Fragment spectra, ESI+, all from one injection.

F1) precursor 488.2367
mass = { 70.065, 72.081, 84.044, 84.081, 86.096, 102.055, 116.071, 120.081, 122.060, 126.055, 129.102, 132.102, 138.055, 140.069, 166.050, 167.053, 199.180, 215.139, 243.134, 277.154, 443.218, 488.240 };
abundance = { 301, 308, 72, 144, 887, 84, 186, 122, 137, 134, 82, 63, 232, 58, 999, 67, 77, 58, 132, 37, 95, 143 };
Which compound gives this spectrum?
Fragments with one fitting formula: 120.081 C8H10N+, 116.071 C5H10NO2+, 102.055 C4H8NO2+, 86.096 C5H12N+, 84.081 C5H10N+, 84.044 C4H6NO+, 72.081 C4H10N+, 70.065 C4H8N+. Possible markers: 86.096 (leucine or isoleucine immonium), 70.065 (proline immonium). Retention 2.7 min.

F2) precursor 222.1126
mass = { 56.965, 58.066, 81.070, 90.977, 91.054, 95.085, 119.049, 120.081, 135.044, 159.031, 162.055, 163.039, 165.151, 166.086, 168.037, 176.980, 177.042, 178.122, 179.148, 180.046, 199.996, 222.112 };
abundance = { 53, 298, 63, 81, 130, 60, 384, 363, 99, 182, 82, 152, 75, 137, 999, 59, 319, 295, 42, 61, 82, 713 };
ion = ["", "C3H8N+ loss of C9H8O3", "C6H9+ loss of C6H7NO3", "", "C7H7+ loss of C5H9NO3", "C7H11+ loss of C5H5NO3", "C8H7O+ loss of C4H9NO2", "C8H10N+ loss of C4H6O3", "C8H7O2+ loss of C4H9NO", "", "C9H8NO2+ loss of C3H8O", "C9H7O3+ loss of C3H9N", "", "C9H12NO2+ loss of C3H4O", "", "", "", "C11H16NO+ loss of CO2", "", "", "", "C12H16NO3+ precursor"]
What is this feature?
The ion is C12H16NO3+. (p = 1.00). Retention 2.7 min.

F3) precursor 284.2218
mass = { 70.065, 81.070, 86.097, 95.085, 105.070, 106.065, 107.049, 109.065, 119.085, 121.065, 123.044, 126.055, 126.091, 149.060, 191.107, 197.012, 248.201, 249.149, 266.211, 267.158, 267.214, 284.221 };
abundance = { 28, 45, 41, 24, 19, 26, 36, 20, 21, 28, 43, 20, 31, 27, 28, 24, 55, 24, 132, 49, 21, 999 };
ion = ["C4H8N+", "C6H9+", "C5H12N+ loss of C11H18O3", "C7H11+ loss of C9H19NO3", "C8H9+ loss of C8H21NO3", "C7H8N+ loss of C9H22O3", "C7H7O+ loss of C9H23NO2", "C7H9O+ loss of C9H21NO2", "C9H11+ loss of C7H19NO3", "C8H9O+ loss of C8H21NO2", "C7H7O2+ loss of C9H23NO", "C6H8NO2+ loss of C10H22O", "C7H12NO+ loss of C9H18O2", "C9H9O2+ loss of C7H21NO", "", "", "C16H26NO+ loss of 2 H2O", "", "C16H28NO2+ loss of H2O", "", "", "C16H30NO3+ precursor"]
What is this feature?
Ion C16H30NO3+, likely [M+H]+ of C16H29NO3; structure open. (p = 0.77). Retention 2.6 min.

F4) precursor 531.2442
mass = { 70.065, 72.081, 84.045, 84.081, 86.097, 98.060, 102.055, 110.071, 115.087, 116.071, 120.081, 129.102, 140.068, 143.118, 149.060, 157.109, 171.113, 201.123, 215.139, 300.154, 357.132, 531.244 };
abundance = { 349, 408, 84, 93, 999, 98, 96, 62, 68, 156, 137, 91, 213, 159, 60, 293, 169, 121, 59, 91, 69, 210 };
ion = ["C4H8N+", "C4H10N+", "C4H6NO+", "C5H10N+", "C5H12N+", "C5H8NO+", "C4H8NO2+", "C5H8N3+", "C5H11N2O+", "C5H10NO2+", "C8H10N+", "C6H13N2O+", "C5H11NNaO2+", "C7H15N2O+", "C9H9O2+", "C6H13N4O+", "C8H15N2O2+", "", "", "", "", "C24H36N4NaO8+ precursor"]
Best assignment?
Tentative composition C24H36N4NaO8+. Another ion of the same compound would help confirm this. (p = 0.84). Retention 2.6 min.

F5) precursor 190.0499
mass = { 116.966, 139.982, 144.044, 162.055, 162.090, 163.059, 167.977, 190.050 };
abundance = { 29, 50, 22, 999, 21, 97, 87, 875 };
ion = ["", "", "", "C9H8NO2+ loss of CO", "", "", "", "C10H8NO3+ precursor"]
Which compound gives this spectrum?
[M+H]+ of C10H7NO3; probably Kynurenic acid, O=C(O)c1cc(=O)c2ccccc2[nH]1 or a near isomer. (p = 0.77). Retention 2.6 min.
Candidates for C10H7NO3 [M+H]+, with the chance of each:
- Kynurenic acid, O=C(O)c1cc(=O)c2ccccc2[nH]1, p=0.38
- none of these, p=0.62

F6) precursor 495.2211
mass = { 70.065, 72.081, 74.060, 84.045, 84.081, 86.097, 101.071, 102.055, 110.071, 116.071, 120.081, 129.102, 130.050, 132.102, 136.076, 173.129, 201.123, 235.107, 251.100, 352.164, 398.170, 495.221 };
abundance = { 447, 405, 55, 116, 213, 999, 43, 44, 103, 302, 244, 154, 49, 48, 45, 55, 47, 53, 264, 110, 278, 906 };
ion = ["C4H8N+", "C4H10N+", "C3H8NO+", "C4H6NO+", "C5H10N+", "C5H12N+", "C4H9N2O+", "C4H8NO2+", "C5H8N3+", "C5H10NO2+", "C8H10N+", "C6H13N2O+", "C5H8NO3+", "C6H14NO2+", "C8H10NO+", "", "C9H17N2O3+", "C12H15N2O3+", "", "", "", "C24H32N4NaO6+ precursor"]
What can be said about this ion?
Ion C24H32N4NaO6+, likely [M+Na]+ of C24H32N4O6; structure open. (p = 0.79). Retention 2.6 min.
Candidates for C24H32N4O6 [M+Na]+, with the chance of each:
- CC(=O)NC(C)C(=O)N1CCCC1C(=O)NC(Cc1ccccc1)C(=O)N1CCCC1C(=O)O (in silico), p=0.12
- none of these, p=0.88

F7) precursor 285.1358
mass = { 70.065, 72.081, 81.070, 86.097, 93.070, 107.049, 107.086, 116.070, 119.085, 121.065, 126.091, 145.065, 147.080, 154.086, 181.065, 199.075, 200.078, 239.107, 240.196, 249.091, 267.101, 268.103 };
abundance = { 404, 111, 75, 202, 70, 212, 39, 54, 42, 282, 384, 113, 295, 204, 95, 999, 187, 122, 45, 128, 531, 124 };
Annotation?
Tentative formulas, best first: C14H22ClN2O2+ (89% of fragment height). Fragments with one fitting formula: 116.070 C5H10NO2+, 93.070 C7H9+, 86.097 C5H12N+, 81.070 C6H9+, 72.081 C4H10N+, 70.065 C4H8N+. Possible markers: 86.097 (leucine or isoleucine immonium), 70.065 (proline immonium). Retention 2.6 min.

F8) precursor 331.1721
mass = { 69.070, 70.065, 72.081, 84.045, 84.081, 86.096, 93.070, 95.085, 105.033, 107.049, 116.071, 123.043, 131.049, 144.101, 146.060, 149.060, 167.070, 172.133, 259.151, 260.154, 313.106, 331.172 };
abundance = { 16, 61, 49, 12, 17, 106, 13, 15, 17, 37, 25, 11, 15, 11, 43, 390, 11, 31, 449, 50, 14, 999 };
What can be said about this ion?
Fragments with one fitting formula: 116.071 C5H10NO2+, 86.096 C5H12N+, 72.081 C4H10N+, 70.065 C4H8N+. Possible markers: 86.096 (leucine or isoleucine immonium). Retention 2.7 min.

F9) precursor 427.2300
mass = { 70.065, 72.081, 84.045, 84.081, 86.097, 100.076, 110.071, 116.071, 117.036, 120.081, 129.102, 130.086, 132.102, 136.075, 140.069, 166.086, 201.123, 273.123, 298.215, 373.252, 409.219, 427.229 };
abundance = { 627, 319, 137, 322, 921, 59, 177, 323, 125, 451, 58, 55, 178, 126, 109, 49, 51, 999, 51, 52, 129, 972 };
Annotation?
Losses from the precursor: H2O to 409.219. Fragments with one fitting formula: 120.081 C8H10N+, 116.071 C5H10NO2+, 86.097 C5H12N+, 84.081 C5H10N+, 84.045 C4H6NO+, 72.081 C4H10N+, 70.065 C4H8N+. Possible markers: 120.081 (phenylalanine immonium), 86.097 (leucine or isoleucine immonium), 84.081 (lysine or pipecolate immonium). Retention 2.6 min.

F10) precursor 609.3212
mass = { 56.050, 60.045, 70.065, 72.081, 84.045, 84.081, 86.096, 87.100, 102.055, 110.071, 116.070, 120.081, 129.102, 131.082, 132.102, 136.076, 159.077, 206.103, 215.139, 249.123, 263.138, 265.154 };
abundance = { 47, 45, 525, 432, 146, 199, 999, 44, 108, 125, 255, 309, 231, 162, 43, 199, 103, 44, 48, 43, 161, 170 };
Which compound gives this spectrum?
Fragments with one fitting formula: 120.081 C8H10N+, 116.070 C5H10NO2+, 102.055 C4H8NO2+, 86.096 C5H12N+, 84.081 C5H10N+, 84.045 C4H6NO+, 72.081 C4H10N+, 70.065 C4H8N+. Possible markers: 120.081 (phenylalanine immonium), 86.096 (leucine or isoleucine immonium), 84.081 (lysine or pipecolate immonium). Retention 2.6 min.

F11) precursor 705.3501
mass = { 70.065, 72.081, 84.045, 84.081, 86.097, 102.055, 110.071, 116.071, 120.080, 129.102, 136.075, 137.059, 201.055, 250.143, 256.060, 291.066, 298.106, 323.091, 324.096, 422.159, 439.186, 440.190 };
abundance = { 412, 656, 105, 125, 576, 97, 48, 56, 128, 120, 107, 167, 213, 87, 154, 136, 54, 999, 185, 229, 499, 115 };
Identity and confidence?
Fragments with one fitting formula: 120.080 C8H10N+, 116.071 C5H10NO2+, 102.055 C4H8NO2+, 86.097 C5H12N+, 84.081 C5H10N+, 84.045 C4H6NO+, 72.081 C4H10N+, 70.065 C4H8N+. Possible markers: 86.097 (leucine or isoleucine immonium), 70.065 (proline immonium). Retention 2.6 min.

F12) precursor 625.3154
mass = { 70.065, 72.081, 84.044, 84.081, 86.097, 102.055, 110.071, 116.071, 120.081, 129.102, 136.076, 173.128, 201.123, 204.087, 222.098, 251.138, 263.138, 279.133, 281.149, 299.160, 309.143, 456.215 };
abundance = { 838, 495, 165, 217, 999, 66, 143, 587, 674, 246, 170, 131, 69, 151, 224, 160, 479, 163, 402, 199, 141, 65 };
ion = ["C4H8N+", "C4H10N+", "C4H6NO+", "C5H10N+", "C5H12N+", "C4H8NO2+", "C5H8N3+", "C5H10NO2+", "C8H10N+", "C6H13N2O+", "C8H10NO+", "C8H17N2O2+", "C9H17N2O3+", "", "", "C13H19N2O3+", "C14H19N2O3+", "C14H19N2O4+", "", "", "", ""]
Which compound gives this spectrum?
Tentative composition C28H45N6O10+. This spectrum alone may not be enough to confirm it. (p = 0.53). Retention 2.6 min.

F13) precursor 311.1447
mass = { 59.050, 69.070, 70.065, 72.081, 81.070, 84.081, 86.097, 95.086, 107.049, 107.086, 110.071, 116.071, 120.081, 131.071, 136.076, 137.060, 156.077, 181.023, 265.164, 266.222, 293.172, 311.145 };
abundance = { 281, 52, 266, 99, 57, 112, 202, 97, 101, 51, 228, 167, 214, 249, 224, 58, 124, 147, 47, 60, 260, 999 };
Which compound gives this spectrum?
Fragments with one fitting formula: 120.081 C8H10N+, 116.071 C5H10NO2+, 107.086 C8H11+, 95.086 C7H11+, 86.097 C5H12N+, 84.081 C5H10N+, 81.070 C6H9+, 72.081 C4H10N+, 70.065 C4H8N+, 69.070 C5H9+, 59.050 C3H7O+. Possible markers: 120.081 (phenylalanine immonium), 86.097 (leucine or isoleucine immonium), 84.081 (lysine or pipecolate immonium). Retention 2.6 min.

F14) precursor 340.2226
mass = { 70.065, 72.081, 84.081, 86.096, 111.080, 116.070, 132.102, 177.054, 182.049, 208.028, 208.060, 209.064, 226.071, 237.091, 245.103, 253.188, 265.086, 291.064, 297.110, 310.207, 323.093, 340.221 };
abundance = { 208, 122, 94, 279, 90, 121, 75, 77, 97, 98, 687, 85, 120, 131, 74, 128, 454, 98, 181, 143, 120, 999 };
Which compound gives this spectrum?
Fragments with one fitting formula: 116.070 C5H10NO2+, 86.096 C5H12N+, 84.081 C5H10N+, 72.081 C4H10N+, 70.065 C4H8N+. Possible markers: 86.096 (leucine or isoleucine immonium), 70.065 (proline immonium). Retention 2.6 min.

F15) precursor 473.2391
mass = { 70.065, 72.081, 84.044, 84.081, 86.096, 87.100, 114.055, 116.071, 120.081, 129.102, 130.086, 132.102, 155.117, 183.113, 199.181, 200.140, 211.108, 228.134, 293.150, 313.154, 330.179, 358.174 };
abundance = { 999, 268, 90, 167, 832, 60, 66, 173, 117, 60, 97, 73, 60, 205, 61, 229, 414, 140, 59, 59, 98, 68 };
ion = ["C4H8N+", "C4H10N+", "C4H6NO+", "C5H10N+", "C5H12N+", "", "C5H8NO2+", "C5H10NO2+", "C8H10N+", "C6H13N2O+", "C6H12NO2+", "C6H14NO2+", "C8H15N2O+", "C9H15N2O2+", "C11H23N2O+", "C9H18N3O2+", "C10H15N2O3+", "C10H18N3O3+", "C15H21N2O4+ loss of C9H12N2O2", "C18H21N2O3+ loss of C6H12N2O3", "C18H24N3O3+ loss of C6H9NO3", "C19H24N3O4+ loss of C5H9NO2"]
Identity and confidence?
Ion C24H33N4O6+, likely [M+H]+ of C24H32N4O6; structure open. (p = 0.89). Retention 2.6 min.

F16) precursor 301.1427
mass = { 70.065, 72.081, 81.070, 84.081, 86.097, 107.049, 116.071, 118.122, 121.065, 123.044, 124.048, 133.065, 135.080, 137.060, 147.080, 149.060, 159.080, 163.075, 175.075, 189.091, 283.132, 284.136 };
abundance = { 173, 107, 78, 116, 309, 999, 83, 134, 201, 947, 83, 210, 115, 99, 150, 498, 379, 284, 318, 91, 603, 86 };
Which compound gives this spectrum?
Losses from the precursor: H2O to 283.132. Fragments with one fitting formula: 118.122 C6H16NO+, 116.071 C5H10NO2+, 86.097 C5H12N+, 84.081 C5H10N+, 81.070 C6H9+, 72.081 C4H10N+, 70.065 C4H8N+. Possible markers: 86.097 (leucine or isoleucine immonium), 70.065 (proline immonium). Retention 2.6 min.

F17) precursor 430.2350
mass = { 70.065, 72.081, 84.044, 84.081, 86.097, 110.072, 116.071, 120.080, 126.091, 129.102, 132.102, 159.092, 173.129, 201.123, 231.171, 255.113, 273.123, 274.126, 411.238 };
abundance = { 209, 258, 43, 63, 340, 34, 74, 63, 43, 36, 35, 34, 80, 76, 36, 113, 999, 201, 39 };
ion = ["C4H8N+", "C4H10N+", "C4H6NO+", "C5H10N+", "C5H12N+", "", "C5H10NO2+", "C8H10N+", "C7H12NO+", "", "", "", "C8H17N2O2+", "C9H17N2O3+", "", "C15H15N2O2+ loss of C8H17NO3", "C15H17N2O3+ loss of C8H15NO2", "", ""]
Identity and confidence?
Tentative composition C23H32N3O5+. A better scan would help confirm this. (p = 0.80). Retention 2.6 min.

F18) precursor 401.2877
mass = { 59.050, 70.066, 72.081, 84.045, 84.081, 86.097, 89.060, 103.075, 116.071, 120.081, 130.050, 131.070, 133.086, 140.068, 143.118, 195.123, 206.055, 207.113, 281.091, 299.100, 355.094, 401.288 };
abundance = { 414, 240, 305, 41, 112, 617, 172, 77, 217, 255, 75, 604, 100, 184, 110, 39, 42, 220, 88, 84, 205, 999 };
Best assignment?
Fragments with one fitting formula: 130.050 C5H8NO3+, 120.081 C8H10N+, 116.071 C5H10NO2+, 89.060 C4H9O2+, 86.097 C5H12N+, 84.081 C5H10N+, 84.045 C4H6NO+, 72.081 C4H10N+, 70.066 C4H8N+, 59.050 C3H7O+. Possible markers: 120.081 (phenylalanine immonium), 89.060 (polyethylene glycol unit), 86.097 (leucine or isoleucine immonium). Retention 2.6 min.

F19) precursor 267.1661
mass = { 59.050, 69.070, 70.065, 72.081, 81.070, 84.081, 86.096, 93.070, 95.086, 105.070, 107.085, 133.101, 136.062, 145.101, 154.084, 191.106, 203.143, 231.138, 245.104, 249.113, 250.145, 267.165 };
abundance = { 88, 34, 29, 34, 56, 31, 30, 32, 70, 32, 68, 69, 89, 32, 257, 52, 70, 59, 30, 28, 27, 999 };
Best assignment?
Fragments with one fitting formula: 95.086 C7H11+, 86.096 C5H12N+, 84.081 C5H10N+, 81.070 C6H9+, 72.081 C4H10N+, 70.065 C4H8N+, 59.050 C3H7O+. Retention 2.6 min.

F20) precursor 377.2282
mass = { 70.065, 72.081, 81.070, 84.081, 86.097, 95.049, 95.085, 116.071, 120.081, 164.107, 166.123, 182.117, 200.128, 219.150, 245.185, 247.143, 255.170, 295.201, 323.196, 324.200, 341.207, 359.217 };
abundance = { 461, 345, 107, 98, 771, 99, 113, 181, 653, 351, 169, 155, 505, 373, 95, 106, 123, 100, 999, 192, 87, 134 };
ion = ["C4H8N+", "C4H10N+", "C6H9+", "C5H10N+", "C5H12N+", "C6H7O+", "C7H11+", "C5H10NO2+", "C8H10N+", "C10H14NO+", "C10H16NO+", "C10H16NO2+ loss of C7H17NO5", "C10H18NO3+ loss of C7H15NO4", "", "C12H25N2O3+ loss of C5H8O4", "C14H19N2O2+ loss of C3H14O5", "C13H23N2O3+ loss of C4H10O4", "C16H27N2O3+ loss of CH6O4", "C17H27N2O4+ loss of 3 H2O", "", "C17H29N2O5+ loss of 2 H2O", "C17H31N2O6+ loss of H2O"]
Annotation?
Ion C17H33N2O7+, likely [M+H]+ of C17H32N2O7; structure open. (p = 0.86). Retention 2.7 min.

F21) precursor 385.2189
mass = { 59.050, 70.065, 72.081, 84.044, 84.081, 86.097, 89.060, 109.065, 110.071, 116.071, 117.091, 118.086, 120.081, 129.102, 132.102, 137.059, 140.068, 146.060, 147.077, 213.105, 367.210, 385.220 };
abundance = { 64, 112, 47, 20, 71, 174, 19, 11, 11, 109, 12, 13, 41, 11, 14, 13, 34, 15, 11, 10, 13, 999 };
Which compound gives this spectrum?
Fragments with one fitting formula: 120.081 C8H10N+, 118.086 C5H12NO2+, 116.071 C5H10NO2+, 89.060 C4H9O2+, 86.097 C5H12N+, 84.081 C5H10N+, 84.044 C4H6NO+, 72.081 C4H10N+, 70.065 C4H8N+, 59.050 C3H7O+. Possible markers: 120.081 (phenylalanine immonium), 86.097 (leucine or isoleucine immonium), 84.081 (lysine or pipecolate immonium). Retention 2.6 min.

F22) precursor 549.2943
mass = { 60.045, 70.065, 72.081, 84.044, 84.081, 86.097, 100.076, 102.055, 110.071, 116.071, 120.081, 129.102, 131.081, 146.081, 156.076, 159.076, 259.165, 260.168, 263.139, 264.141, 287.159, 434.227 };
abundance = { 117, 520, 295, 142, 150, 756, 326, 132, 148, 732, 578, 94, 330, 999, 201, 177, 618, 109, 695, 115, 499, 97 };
ion = ["C2H6NO+", "C4H8N+", "C4H10N+", "C4H6NO+", "C5H10N+", "C5H12N+", "C5H10NO+", "C4H8NO2+", "C5H8N3+", "C5H10NO2+", "C8H10N+", "C6H13N2O+", "C5H11N2O2+", "C6H12NO3+", "C6H10N3O2+", "C6H11N2O3+", "C12H23N2O4+", "", "C14H19N2O3+", "", "C13H23N2O5+", "C22H32N3O6+ loss of C5H9NO2"]
Annotation?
Ion C27H41N4O8+, likely [M+H]+ of C27H40N4O8; structure open. (p = 0.71). Retention 2.6 min.

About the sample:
Organism or sample type: Mus musculus
MS platform: Q Exactive
This injection: material: feces; method: C18 UHPLC, Q Exactive, positive mode; strain: C57BL/6N
Project: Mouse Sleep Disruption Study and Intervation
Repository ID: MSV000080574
